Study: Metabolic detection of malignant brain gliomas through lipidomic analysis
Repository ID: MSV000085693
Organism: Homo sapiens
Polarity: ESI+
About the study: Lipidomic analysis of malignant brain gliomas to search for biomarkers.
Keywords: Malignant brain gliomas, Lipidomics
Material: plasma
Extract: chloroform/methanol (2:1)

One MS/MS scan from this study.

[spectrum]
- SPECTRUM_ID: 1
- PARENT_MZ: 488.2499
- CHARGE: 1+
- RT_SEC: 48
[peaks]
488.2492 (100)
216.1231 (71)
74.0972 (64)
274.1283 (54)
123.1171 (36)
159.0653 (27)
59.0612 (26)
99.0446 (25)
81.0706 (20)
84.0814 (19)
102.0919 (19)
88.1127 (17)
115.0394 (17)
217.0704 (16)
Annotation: Ranked ion formulas (unconfirmed): C23H38NO10+ (score 0.63, explains 92%). Under C23H38NO10+: fragments: 274.1283 C12H20NO6+, 217.0704 C9H13O6+, 216.1231 C10H18NO4+, 159.0653 C7H11O4+, 123.1171 C9H15+, 115.0394 C5H7O3+, 99.0446 C5H7O2+, 81.0706 C6H9+. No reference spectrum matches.
